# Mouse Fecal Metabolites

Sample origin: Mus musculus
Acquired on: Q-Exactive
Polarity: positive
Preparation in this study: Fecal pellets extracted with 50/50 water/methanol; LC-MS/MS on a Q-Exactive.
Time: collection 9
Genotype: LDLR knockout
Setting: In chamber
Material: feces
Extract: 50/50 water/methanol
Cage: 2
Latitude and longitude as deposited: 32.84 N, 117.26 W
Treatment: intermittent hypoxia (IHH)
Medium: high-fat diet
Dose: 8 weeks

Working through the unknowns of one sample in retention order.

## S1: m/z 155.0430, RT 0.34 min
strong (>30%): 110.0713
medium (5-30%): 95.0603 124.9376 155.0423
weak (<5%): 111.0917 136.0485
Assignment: The ion is C4H8N2NaO3+. Some main peaks are unassigned, so the spectrum may be mixed.

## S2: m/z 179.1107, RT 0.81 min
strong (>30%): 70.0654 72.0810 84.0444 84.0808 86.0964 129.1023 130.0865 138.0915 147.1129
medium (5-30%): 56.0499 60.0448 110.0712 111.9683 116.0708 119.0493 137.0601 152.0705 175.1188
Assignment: Formula: undetermined. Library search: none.

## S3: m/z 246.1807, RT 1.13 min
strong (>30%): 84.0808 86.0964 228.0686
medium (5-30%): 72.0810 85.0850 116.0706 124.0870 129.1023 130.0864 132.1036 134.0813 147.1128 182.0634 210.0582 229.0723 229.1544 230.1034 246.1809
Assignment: Tentatively Lysylvaline, CC(C)C(NC(=O)C(N)CCCCN)C(=O)O or a related isomer (C11H23N3O3, [M+H]+). Class: Carboxylic acids and derivatives.
Possible structures for C11H23N3O3 [M+H]+ (probability): 0.24 Lysylvaline, CC(C)C(NC(=O)C(N)CCCCN)C(=O)O | 0.76 none of these
Peaks: 246.1809 precursor | 229.1544 C11H21N2O3+ (loss of NH3) | 147.1128 C6H15N2O2+ (loss of C5H9NO) | 134.0813 C5H12NO3+ (loss of C6H12N2) | 130.0864 C6H12NO2+ (loss of C5H12N2O) | 129.1023 C6H13N2O+ (loss of C5H11NO2) | 124.0870 C6H10N3+ (loss of C5H14O3) | 116.0706 C5H10NO2+ (loss of C6H14N2O) | 86.0964 C5H12N+ (loss of C6H12N2O3) | 84.0808 C5H10N+ (loss of C6H14N2O3) | 72.0810 C4H10N+ (loss of C7H14N2O3)

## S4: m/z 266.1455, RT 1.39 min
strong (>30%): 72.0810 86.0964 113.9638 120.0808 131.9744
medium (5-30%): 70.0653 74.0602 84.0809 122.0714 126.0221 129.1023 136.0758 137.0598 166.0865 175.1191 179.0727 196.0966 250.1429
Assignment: Formula: undetermined. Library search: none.

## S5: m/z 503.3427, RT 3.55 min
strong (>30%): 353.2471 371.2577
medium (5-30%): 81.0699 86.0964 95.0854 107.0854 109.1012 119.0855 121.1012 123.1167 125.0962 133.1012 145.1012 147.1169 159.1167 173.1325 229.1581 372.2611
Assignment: Fragments with one fitting formula: 173.1325 C13H17+, 159.1167 C12H15+, 147.1169 C11H15+, 145.1012 C11H13+, 133.1012 C10H13+, 123.1167 C9H15+, 121.1012 C9H13+, 119.0855 C9H11+, 109.1012 C8H13+, 107.0854 C8H11+, 95.0854 C7H11+, 86.0964 C5H12N+, 81.0699 C6H9+. Formula: undetermined. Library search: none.

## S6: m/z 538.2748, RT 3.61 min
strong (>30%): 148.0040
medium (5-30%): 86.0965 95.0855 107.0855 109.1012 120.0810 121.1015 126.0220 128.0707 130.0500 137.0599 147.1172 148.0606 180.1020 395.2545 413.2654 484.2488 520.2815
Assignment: Fragments with one fitting formula: 147.1172 C11H15+, 130.0500 C5H8NO3+, 121.1015 C9H13+, 120.0810 C8H10N+, 109.1012 C8H13+, 107.0855 C8H11+, 95.0855 C7H11+, 86.0965 C5H12N+. Formula: undetermined. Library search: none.

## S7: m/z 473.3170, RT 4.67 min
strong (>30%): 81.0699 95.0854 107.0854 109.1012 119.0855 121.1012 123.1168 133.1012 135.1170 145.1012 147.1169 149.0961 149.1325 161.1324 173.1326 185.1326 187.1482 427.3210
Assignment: Fragments with one fitting formula: 173.1326 C13H17+, 161.1324 C12H17+, 149.1325 C11H17+, 147.1169 C11H15+, 145.1012 C11H13+, 135.1170 C10H15+, 133.1012 C10H13+, 123.1168 C9H15+, 121.1012 C9H13+, 119.0855 C9H11+, 109.1012 C8H13+, 107.0854 C8H11+, 95.0854 C7H11+, 81.0699 C6H9+. Ranked ion formulas (unconfirmed): C29H46O3P+, score 0.11. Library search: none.

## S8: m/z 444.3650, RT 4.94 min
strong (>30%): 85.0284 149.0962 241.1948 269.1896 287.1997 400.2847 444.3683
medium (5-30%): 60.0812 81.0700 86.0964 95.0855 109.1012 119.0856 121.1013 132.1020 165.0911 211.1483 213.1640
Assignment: Likely formula C25H49NO5 ([M+H]+, ion C25H50NO5+). Class: Fatty Acyls. This scan alone may not settle the call.
Peaks: 444.3683 precursor | 241.1948 C18H25+ | 213.1640 C16H21+ | 211.1483 C16H19+ | 165.0911 C10H13O2+ | 149.0962 C10H13O+ | 132.1020 C6H14NO2+ | 121.1013 C9H13+ | 119.0856 C9H11+ | 109.1012 C8H13+ | 95.0855 C7H11+ | 86.0964 C5H12N+ | 85.0284 C4H5O2+ | 81.0700 C6H9+ | 60.0812 C3H10N+

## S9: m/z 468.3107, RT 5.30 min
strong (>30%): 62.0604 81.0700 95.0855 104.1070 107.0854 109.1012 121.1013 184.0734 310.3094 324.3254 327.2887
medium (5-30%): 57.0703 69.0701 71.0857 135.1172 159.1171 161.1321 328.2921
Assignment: Ion formula probably C22H47NO7P+. Class: Glycerophospholipids.
Peaks: 327.2887 C20H39O3+ (loss of C2H8NO4P) | 324.3254 C21H42NO+ (loss of CH5O6P) | 310.3094 C20H40NO+ (loss of C2H7O6P) | 184.0734 C5H15NO4P+ | 161.1321 C12H17+ | 159.1171 C12H15+ | 135.1172 C10H15+ | 121.1013 C9H13+ | 109.1012 C8H13+ | 107.0854 C8H11+ | 104.1070 C5H14NO+ | 95.0855 C7H11+ | 81.0700 C6H9+ | 71.0857 C5H11+ | 69.0701 C5H9+ | 62.0604 C2H8NO+ | 57.0703 C4H9+

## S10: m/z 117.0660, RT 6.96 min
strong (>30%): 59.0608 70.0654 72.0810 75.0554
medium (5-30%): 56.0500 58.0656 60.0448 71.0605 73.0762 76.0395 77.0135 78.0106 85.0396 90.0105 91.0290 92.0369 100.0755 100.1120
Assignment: Likely formula C4H8N2O2 ([M+H]+, ion C4H9N2O2+).

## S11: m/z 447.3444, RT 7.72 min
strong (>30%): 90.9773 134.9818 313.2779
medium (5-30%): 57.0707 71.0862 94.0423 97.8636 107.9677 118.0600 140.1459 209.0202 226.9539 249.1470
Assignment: Fragments with one fitting formula: 71.0862 C5H11+, 57.0707 C4H9+. Formula: undetermined. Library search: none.
